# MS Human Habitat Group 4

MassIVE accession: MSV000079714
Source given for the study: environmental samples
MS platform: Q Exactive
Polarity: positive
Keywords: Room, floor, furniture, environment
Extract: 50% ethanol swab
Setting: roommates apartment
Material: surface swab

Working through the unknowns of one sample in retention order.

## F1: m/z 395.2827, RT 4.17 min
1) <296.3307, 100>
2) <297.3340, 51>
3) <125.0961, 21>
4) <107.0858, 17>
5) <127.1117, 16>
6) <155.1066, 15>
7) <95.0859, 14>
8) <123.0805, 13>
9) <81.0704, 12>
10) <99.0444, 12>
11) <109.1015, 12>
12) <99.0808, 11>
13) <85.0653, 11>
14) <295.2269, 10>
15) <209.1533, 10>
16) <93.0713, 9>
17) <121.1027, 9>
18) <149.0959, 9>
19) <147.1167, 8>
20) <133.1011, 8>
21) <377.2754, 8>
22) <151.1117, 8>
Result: By mass alone: 109.1015 C8H13+, 107.0858 C8H11+, 99.0444 C5H7O2+, 95.0859 C7H11+, 81.0704 C6H9+. No formula scored well. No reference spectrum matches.

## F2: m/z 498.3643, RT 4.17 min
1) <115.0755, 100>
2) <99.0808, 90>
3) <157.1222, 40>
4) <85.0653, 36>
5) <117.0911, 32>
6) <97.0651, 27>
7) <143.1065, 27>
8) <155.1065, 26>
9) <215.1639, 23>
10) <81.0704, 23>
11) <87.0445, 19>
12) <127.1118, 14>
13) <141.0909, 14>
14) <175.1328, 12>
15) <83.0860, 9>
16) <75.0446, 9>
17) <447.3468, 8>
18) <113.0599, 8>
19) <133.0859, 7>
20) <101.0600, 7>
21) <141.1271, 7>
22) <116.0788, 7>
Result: Ion formula probably C24H52NO9+. A better scan would help confirm this. Estimated probability 0.67.

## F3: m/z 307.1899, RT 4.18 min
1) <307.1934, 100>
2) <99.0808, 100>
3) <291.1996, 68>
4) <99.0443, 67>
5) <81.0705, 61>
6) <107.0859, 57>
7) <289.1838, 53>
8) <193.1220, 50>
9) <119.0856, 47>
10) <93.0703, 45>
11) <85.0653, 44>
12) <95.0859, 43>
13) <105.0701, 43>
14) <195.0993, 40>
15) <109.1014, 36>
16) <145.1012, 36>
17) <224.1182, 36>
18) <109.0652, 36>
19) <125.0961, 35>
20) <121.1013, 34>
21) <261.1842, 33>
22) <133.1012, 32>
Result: Losses from the precursor: CH2O2 to 261.1842. By mass alone: 119.0856 C9H11+, 107.0859 C8H11+, 99.0808 C6H11O+, 99.0443 C5H7O2+, 81.0705 C6H9+. No formula scored well. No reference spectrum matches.

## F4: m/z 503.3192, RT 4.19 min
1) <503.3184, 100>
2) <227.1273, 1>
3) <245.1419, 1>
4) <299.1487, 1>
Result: Ion formula probably C24H48NaO9+. Another ion of the same compound would help confirm this.

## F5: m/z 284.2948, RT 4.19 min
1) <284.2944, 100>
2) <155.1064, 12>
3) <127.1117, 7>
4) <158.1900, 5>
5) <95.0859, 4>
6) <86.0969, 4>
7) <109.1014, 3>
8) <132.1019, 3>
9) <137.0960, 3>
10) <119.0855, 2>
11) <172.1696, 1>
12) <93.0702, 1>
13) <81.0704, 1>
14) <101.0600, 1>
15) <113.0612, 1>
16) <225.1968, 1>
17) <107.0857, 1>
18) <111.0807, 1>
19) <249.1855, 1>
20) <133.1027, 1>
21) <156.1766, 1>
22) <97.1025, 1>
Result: Ion C18H38NO+, likely [M]+ of C18H38NO; structure open. Estimated probability 0.86.
Candidates for C18H38NO [M]+, with the chance of each: CCCCCCCC[N+](C)(C)CCCCCCC(C)=O (in silico), p=0.15; not listed, p=0.85

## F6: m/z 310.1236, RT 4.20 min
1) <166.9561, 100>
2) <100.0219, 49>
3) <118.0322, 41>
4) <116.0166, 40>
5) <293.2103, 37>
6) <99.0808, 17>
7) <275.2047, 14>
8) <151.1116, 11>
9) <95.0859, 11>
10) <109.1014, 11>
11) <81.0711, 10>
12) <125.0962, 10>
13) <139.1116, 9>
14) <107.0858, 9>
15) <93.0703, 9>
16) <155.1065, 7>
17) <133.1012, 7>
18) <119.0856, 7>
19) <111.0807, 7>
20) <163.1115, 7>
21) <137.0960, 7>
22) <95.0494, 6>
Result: By mass alone: 109.1014 C8H13+, 107.0858 C8H11+, 99.0808 C6H11O+, 95.0859 C7H11+, 93.0703 C7H9+. No formula scored well. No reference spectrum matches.

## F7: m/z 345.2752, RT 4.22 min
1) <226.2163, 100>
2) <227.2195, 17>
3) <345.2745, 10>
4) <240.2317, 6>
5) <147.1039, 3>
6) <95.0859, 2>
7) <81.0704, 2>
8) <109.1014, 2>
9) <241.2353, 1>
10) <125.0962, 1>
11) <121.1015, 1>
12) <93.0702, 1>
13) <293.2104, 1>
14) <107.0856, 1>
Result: Ranked ion formulas (unconfirmed): C18H37N2O4+, score 0.27. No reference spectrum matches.

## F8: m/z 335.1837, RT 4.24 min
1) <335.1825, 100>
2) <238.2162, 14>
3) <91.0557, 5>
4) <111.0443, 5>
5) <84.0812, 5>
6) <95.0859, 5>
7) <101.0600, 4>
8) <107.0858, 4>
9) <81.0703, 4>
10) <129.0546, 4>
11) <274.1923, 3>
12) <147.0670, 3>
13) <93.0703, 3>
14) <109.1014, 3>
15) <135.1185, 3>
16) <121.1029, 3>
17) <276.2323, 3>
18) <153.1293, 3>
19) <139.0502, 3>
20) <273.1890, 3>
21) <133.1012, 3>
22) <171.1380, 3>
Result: By mass alone: 111.0443 C6H7O2+, 107.0858 C8H11+, 101.0600 C5H9O2+, 95.0859 C7H11+, 84.0812 C5H10N+. Commonly read as 84.0812 (lysine or pipecolate immonium), though other structures fit. No formula scored well. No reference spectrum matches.

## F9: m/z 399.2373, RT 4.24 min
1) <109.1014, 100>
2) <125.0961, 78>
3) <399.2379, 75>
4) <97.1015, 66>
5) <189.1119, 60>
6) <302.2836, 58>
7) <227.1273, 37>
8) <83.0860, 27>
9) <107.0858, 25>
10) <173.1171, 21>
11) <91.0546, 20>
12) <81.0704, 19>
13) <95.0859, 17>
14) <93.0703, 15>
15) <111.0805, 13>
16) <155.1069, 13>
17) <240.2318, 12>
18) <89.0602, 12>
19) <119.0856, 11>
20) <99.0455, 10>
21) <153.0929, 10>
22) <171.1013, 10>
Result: Ion C21H35O7+, likely [M+H]+ of C21H34O7; structure open. Estimated probability 0.71.

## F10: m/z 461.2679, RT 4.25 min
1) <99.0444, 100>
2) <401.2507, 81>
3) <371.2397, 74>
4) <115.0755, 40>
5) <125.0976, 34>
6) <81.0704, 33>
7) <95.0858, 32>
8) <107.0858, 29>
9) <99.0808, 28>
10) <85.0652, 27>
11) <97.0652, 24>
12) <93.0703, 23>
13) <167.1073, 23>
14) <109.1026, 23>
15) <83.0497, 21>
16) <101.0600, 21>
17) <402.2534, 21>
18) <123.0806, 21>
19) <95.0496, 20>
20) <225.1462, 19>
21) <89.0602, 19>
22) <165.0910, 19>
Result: By mass alone: 115.0755 C6H11O2+, 107.0858 C8H11+, 99.0444 C5H7O2+, 95.0858 C7H11+, 81.0704 C6H9+. No formula scored well. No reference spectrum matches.

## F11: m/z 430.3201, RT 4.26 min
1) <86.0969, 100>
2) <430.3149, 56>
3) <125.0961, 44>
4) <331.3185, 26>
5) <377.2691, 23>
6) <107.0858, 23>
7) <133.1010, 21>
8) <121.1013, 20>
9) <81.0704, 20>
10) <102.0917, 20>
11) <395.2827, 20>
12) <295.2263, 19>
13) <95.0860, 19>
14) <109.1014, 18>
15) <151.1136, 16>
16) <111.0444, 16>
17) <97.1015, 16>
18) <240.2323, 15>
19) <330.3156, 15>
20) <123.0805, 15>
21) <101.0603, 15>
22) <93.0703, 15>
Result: Losses from the precursor: H2O + NH3 to 395.2827. By mass alone: 121.1013 C9H13+, 107.0858 C8H11+, 102.0917 C5H12NO+, 86.0969 C5H12N+, 81.0704 C6H9+. Commonly read as 86.0969 (leucine or isoleucine immonium), though other structures fit. No formula scored well. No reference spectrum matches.

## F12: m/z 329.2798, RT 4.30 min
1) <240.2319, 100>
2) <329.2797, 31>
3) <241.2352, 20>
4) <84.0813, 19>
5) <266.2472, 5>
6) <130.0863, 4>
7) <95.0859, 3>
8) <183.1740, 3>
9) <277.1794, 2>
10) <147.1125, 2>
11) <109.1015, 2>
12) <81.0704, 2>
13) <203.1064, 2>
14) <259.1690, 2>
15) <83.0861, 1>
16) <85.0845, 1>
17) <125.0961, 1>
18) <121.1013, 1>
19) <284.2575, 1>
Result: Ion C18H37N2O3+, likely [M+H]+ of C18H36N2O3; structure open. Likely class: Carboxylic acids and derivatives. Estimated probability 0.83.

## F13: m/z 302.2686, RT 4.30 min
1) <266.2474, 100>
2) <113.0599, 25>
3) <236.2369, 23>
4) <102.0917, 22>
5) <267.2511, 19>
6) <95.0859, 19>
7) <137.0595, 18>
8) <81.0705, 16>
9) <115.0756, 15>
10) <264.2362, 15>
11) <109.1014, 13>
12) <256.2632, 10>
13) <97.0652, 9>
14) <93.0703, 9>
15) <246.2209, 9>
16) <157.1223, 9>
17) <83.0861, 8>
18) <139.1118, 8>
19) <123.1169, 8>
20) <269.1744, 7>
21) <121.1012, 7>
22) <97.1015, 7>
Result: Losses from the precursor: 2 H2O to 266.2474, CH2O2 to 256.2632. Ion C17H36NO3+, likely [M+H]+ of C17H35NO3; structure open. Estimated probability 0.74.

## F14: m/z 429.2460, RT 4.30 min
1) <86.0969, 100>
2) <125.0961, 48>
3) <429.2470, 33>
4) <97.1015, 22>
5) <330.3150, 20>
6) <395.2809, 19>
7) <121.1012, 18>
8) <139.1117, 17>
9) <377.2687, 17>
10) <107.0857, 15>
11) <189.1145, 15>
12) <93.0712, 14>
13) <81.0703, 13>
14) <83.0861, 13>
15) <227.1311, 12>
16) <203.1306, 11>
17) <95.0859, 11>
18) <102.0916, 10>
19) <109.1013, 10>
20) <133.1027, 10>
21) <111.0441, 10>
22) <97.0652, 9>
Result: By mass alone: 121.1012 C9H13+, 107.0857 C8H11+, 97.1015 C7H13+, 86.0969 C5H12N+, 81.0703 C6H9+. Commonly read as 86.0969 (leucine or isoleucine immonium), though other structures fit. No formula scored well. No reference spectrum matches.

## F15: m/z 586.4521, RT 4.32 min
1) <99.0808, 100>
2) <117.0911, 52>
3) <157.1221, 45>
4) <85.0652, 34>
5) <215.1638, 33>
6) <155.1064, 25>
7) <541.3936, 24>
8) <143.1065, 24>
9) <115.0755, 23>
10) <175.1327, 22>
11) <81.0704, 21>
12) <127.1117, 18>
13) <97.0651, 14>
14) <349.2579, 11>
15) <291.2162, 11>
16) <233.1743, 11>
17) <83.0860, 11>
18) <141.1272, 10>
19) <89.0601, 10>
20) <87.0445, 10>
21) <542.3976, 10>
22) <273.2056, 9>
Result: Ion C29H64NO10+, likely [M+NH4]+ of C29H60O10; structure open. A better scan would help confirm this. Estimated probability 0.87.

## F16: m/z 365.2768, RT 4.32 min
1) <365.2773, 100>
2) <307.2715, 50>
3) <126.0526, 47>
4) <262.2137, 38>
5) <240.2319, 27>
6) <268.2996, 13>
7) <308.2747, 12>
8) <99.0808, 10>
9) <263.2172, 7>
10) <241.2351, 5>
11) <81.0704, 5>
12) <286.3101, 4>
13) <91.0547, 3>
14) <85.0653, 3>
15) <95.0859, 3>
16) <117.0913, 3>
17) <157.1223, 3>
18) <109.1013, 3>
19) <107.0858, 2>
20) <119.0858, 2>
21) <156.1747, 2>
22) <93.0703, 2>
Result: Likely Lauramidopropyl betaine, CCCCCCCCCCCC(=O)NCCC[N+](C)(C)CC(=O)[O-] or a close isomer (C19H38N2O3, [M+Na]+). Estimated probability 0.83.
Candidates for C19H38N2O3 [M+Na]+, with the chance of each: Lauramidopropyl betaine, CCCCCCCCCCCC(=O)NCCC[N+](C)(C)CC(=O)[O-], p=0.83; not listed, p=0.17

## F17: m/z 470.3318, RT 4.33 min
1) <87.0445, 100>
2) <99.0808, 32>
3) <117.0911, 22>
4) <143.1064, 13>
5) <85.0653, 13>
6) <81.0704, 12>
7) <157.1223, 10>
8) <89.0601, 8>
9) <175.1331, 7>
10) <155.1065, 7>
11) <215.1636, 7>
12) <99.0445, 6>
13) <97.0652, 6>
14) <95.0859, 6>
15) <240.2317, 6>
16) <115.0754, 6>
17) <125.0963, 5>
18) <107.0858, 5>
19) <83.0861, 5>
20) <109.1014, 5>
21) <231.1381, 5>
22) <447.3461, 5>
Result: Ion C22H48NO9+, likely [M+NH4]+ of C22H44O9; structure open. Likely class: Organooxygen compounds. Estimated probability 0.89.

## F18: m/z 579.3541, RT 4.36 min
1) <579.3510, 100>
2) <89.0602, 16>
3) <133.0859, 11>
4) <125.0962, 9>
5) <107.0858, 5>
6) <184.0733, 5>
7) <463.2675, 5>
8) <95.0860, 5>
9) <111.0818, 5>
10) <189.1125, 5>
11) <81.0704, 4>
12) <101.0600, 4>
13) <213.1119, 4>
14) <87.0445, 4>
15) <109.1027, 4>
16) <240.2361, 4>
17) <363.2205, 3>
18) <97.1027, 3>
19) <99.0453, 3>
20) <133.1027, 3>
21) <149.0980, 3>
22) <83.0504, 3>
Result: By mass alone: 107.0858 C8H11+, 101.0600 C5H9O2+, 95.0860 C7H11+, 89.0602 C4H9O2+, 81.0704 C6H9+. Commonly read as 89.0602 (polyethylene glycol unit), though other structures fit. No formula scored well. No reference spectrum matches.

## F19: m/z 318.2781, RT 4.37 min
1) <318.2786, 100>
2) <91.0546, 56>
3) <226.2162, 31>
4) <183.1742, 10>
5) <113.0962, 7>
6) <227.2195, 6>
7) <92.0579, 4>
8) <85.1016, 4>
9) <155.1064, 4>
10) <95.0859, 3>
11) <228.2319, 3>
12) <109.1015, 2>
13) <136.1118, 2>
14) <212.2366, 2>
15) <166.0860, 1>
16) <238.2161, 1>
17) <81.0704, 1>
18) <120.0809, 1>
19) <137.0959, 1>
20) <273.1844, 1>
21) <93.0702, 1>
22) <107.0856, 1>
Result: Ion C21H36NO+, likely [M]+ of C21H36NO; structure open. Estimated probability 0.87.
Candidates for C21H36NO [M]+, with the chance of each: CC(=O)CCCCCCCCCC[N+](C)(C)Cc1ccccc1 (in silico), p=0.10; not listed, p=0.90

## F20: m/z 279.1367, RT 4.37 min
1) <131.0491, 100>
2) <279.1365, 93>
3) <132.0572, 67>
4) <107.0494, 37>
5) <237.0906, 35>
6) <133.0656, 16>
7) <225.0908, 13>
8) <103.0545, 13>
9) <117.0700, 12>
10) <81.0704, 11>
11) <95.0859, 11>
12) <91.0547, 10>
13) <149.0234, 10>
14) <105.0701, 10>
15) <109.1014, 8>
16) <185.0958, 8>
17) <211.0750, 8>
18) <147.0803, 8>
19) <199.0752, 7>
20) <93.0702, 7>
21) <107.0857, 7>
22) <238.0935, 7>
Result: Losses from the precursor: C3H6 to 237.0906. By mass alone: 117.0700 C9H9+, 107.0494 C7H7O+, 103.0545 C8H7+, 95.0859 C7H11+, 81.0704 C6H9+. Ranked ion formulas (unconfirmed): C19H19O2+, score 0.72; C11H23N2O4S+, score 0.24. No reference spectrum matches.

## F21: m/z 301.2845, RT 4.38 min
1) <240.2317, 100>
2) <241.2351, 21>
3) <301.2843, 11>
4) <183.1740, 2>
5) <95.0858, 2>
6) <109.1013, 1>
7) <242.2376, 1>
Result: Likely lauramidopropyl dimethylamine oxide, CCCCCCCCCCCC(=O)NCCC[N+](C)(C)[O-] or a close isomer (C17H36N2O2, [M+H]+). Likely class: Fatty Acyls. Estimated probability 0.76.
Candidates for C17H36N2O2 [M+H]+, with the chance of each: lauramidopropyl dimethylamine oxide, CCCCCCCCCCCC(=O)NCCC[N+](C)(C)[O-], p=0.76; not listed, p=0.24

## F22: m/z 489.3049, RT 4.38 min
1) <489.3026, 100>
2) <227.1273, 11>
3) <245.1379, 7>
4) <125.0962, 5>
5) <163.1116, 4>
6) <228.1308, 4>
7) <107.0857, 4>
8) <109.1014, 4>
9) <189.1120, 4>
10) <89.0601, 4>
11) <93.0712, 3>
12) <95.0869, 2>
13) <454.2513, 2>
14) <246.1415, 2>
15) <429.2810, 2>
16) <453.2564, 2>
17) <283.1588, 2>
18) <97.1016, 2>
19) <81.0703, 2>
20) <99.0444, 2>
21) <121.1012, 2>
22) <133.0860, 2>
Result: By mass alone: 109.1014 C8H13+, 107.0857 C8H11+, 97.1016 C7H13+, 89.0601 C4H9O2+, 81.0703 C6H9+. Commonly read as 89.0601 (polyethylene glycol unit), though other structures fit. No formula scored well. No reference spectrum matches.
